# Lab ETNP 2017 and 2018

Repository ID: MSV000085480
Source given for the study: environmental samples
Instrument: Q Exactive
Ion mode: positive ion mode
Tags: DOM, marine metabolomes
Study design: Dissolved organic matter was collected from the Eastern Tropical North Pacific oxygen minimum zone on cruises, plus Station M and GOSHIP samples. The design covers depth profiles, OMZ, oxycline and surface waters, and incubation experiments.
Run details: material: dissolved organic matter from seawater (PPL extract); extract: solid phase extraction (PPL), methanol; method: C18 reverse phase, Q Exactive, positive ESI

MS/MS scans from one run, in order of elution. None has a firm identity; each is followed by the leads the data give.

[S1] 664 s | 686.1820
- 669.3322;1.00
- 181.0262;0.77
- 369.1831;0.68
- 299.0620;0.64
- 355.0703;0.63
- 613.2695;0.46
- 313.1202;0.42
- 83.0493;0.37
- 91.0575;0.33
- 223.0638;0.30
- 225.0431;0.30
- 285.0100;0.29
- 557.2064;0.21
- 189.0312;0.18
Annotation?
Likely siloxane background ion. A better scan would help confirm this. Confidence 0.93.

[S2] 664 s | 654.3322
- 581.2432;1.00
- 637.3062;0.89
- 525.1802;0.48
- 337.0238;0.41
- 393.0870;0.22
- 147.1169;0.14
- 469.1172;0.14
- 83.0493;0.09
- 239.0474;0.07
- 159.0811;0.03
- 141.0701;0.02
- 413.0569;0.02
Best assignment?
Tentatively CC(C)(C)c1ccc(OP2(=O)OCC3(CO2)COP(=O)(Oc2ccc(C(C)(C)C)cc2C(C)(C)C)OC3)c(C(C)(C)C)c1 (C33H50O8P2, [M+NH4]+). Likely class: Organic phosphoric acids and derivatives. Confidence 0.66.
Candidates for C33H50O8P2 [M+NH4]+, with the chance of each: 66% CC(C)(C)c1ccc(OP2(=O)OCC3(CO2)COP(=O)(Oc2ccc(C(C)(C)C)cc2C(C)(C)C)OC3)c(C(C)(C)C)c1; 34% none of these
Peaks: 83.0493 = C5H7O+; 147.1169 = C11H15+; 239.0474 = C11H12O4P+; 337.0238 = C11H15O8P2+; 393.0870 = C15H23O8P2+; 469.1172 = C21H27O8P2+ (loss of C12H27N); 525.1802 = C25H35O8P2+ (loss of C8H19N); 581.2432 = C29H43O8P2+ (loss of C4H11N); 637.3062 = C33H51O8P2+ (loss of NH3)

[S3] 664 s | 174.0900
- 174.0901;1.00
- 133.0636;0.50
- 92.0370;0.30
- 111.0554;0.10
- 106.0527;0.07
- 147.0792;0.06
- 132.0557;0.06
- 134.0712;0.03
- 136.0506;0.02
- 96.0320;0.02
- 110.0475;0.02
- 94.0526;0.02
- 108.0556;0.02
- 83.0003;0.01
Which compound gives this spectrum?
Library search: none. Formula: undetermined. Mass differences fit HCN to 147.0792. Low-mass fragments fit 134.0712 C7H8N3+, 132.0557 C7H6N3+.

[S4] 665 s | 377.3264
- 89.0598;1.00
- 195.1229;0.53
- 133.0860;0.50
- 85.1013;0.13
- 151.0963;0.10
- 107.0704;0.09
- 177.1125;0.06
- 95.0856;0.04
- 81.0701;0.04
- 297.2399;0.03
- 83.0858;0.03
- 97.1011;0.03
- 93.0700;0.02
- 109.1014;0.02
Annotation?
[M+H]+ of C21H44O5; a weak lead is 2-[2-[2-(2-tridecoxyethoxy)ethoxy]ethoxy]ethanol, CCCCCCCCCCCCCOCCOCCOCCOCCO or something close to it. Confidence 0.62.
Candidates for C21H44O5 [M+H]+, with the chance of each: 62% 2-[2-[2-(2-tridecoxyethoxy)ethoxy]ethoxy]ethanol, CCCCCCCCCCCCCOCCOCCOCCOCCO; 38% none of these
Peaks: 85.1013 = C6H13+; 95.0856 = C7H11+; 107.0704 = C4H11O3+; 151.0963 = C6H15O4+; 195.1229 = C8H19O5+ (loss of C13H26)

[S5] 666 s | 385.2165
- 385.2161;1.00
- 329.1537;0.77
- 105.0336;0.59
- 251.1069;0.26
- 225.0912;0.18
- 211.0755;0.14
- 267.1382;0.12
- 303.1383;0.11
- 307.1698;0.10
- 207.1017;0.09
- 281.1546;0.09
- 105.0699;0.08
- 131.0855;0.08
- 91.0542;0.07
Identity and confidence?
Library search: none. Tentative formulas, best first: C27H29O2+ (score 0.67, explains 89%). If C27H29O2+: peaks explained: 329.1537 C23H21O2+, 307.1698 C21H23O2+, 303.1383 C21H19O2+, 281.1546 C19H21O2+, 267.1382 C18H19O2+, 251.1069 C17H15O2+, 225.0912 C15H13O2+, 211.0755 C14H11O2+, 131.0855 C10H11+, 105.0699 C8H9+, 105.0336 C7H5O+, 91.0542 C7H7+. Mass differences fit C4H8 to 329.1537, C6H6 to 307.1698.

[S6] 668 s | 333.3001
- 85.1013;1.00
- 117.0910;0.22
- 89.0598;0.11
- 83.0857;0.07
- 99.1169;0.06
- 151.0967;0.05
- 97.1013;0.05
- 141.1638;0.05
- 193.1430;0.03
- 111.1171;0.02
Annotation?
[M+H]+ of C19H40O4; a weak lead is 2-[2-(2-tridecoxyethoxy)ethoxy]ethanol, CCCCCCCCCCCCCOCCOCCOCCO or something close to it. Likely class: Organooxygen compounds. Confidence 0.51.
Candidates for C19H40O4 [M+H]+, with the chance of each: 26% 1-[1-(1-decoxypropan-2-yloxy)propan-2-yloxy]propan-2-ol, CCCCCCCCCCOCC(C)OCC(C)OCC(C)O; 11% 2-[2-(2-tridecoxyethoxy)ethoxy]ethanol, CCCCCCCCCCCCCOCCOCCOCCO; 3% CC(CO)OCC(C)OCC(C)OC(C)(C)C(C)CC(C)(C)C; 60% none of these
Peaks: 83.0857 = C6H11+; 85.1013 = C6H13+; 97.1013 = C7H13+; 99.1169 = C7H15+; 117.0910 = C6H13O2+; 141.1638 = C10H21+ (loss of C9H20O4); 151.0967 = C6H15O4+ (loss of C13H26)

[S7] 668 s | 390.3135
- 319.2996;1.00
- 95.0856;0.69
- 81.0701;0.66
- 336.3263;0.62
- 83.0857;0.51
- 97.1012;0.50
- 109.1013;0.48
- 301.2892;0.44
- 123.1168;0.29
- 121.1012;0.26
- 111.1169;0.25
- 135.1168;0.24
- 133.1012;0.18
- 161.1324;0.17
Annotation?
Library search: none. Formula: undetermined. Low-mass fragments fit 161.1324 C12H17+, 135.1168 C10H15+, 133.1012 C10H13+, 123.1168 C9H15+, 121.1012 C9H13+, 111.1169 C8H15+, 109.1013 C8H13+, 97.1012 C7H13+, 95.0856 C7H11+, 83.0857 C6H11+, 81.0701 C6H9+.

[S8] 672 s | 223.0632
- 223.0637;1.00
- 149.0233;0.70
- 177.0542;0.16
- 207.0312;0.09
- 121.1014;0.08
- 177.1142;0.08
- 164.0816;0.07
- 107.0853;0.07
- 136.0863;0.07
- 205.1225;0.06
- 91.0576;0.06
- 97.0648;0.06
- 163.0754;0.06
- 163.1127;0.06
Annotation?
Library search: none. Formula: undetermined. Low-mass fragments fit 164.0816 C8H10N3O+, 107.0853 C8H11+, 97.0648 C6H9O+.

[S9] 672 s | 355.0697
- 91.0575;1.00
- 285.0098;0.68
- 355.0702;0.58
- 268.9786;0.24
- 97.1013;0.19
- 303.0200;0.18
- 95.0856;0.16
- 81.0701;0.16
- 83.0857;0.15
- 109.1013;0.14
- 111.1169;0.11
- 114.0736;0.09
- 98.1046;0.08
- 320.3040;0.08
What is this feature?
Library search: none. Formula: undetermined. Low-mass fragments fit 111.1169 C8H15+, 109.1013 C8H13+, 97.1013 C7H13+, 95.0856 C7H11+, 83.0857 C6H11+, 81.0701 C6H9+.

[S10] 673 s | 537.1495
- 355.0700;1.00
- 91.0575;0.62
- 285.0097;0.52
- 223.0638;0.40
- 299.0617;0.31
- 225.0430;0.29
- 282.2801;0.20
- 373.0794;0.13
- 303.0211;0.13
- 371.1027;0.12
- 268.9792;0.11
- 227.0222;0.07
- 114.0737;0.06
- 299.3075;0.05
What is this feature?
Likely siloxane background ion. Confidence 0.95.

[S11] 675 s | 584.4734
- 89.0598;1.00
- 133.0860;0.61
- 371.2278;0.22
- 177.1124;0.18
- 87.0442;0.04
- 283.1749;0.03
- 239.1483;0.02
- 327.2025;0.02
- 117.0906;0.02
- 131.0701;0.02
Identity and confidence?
[M+NH4]+ of C30H62O9; a weak lead is CCCCCCCCCCCCCCOCCOCCOCCOCCOCCOCCOCCOCCO or something close to it. Likely class: Organooxygen compounds. Confidence 0.60.
Candidates for C30H62O9 [M+NH4]+, with the chance of each: 60% CCCCCCCCCCCCCCOCCOCCOCCOCCOCCOCCOCCOCCO; 40% none of these
Peaks: 87.0442 = C4H7O2+; 89.0598 = C4H9O2+; 133.0860 = C6H13O3+; 177.1124 = C8H17O4+; 371.2278 = C16H35O9+

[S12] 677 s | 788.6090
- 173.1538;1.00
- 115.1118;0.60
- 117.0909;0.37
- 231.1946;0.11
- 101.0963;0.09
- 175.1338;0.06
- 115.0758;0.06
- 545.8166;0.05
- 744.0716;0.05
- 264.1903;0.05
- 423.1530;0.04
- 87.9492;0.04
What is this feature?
Likely formula C40H82O13 ([M+NH4]+, ion C40H86NO13+). Likely class: Organooxygen compounds. Confidence 0.88.
Candidates for C40H82O13 [M+NH4]+, with the chance of each: 49% CCCCOCC(C)OCC(C)OCC(C)OCC(C)OCC(C)OCC(C)OCC(C)OCC(C)OCC(C)OCC(C)OCC(C)OCC(C)O; 15% CCCCOC(C)COC(C)COC(C)COC(C)COC(C)COC(C)COC(C)COC(C)COC(C)COC(C)COC(C)COC(C)CO; 36% none of these
Peaks: 101.0963 = C6H13O+; 115.0758 = C6H11O2+; 115.1118 = C7H15O+; 117.0909 = C6H13O2+; 173.1538 = C10H21O2+; 175.1338 = C9H19O3+

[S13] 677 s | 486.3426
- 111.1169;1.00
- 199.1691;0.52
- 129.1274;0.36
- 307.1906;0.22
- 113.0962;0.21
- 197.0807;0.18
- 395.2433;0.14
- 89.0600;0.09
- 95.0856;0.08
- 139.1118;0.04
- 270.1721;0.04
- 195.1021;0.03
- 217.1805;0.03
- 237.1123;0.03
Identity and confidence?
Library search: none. Tentative formulas, best first: C26H48NO7+ (score 0.56, explains 79%). If C26H48NO7+: fragment formulas: 199.1691 C12H23O2+, 197.0807 C10H13O4+, 129.1274 C8H17O+, 113.0962 C7H13O+, 111.1169 C8H15+, 95.0856 C7H11+.

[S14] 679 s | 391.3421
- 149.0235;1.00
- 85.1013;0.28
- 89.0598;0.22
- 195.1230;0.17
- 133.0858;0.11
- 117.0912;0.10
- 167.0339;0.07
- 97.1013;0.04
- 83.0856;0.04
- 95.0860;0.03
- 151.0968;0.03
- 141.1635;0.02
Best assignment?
Ion formula C22H47O5+; adduct and structure open.

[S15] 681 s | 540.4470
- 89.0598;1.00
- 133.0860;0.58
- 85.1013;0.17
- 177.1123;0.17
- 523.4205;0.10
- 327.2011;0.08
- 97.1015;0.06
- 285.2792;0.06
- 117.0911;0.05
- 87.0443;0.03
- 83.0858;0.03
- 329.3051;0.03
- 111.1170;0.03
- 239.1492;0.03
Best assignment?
[M+NH4]+ of C28H58O8; a weak lead is CCCCCCCCCCCCCCOCCOCCOCCOCCOCCOCCOCCO or something close to it. Likely class: Organooxygen compounds. Confidence 0.53.
Candidates for C28H58O8 [M+NH4]+, with the chance of each: 53% CCCCCCCCCCCCCCOCCOCCOCCOCCOCCOCCOCCO; 47% none of these
Peaks: 85.1013 = C6H13+; 97.1015 = C7H13+; 117.0911 = C6H13O2+; 285.2792 = C18H37O2+; 327.2011 = C14H31O8+; 523.4205 = C28H59O8+ (loss of NH3)
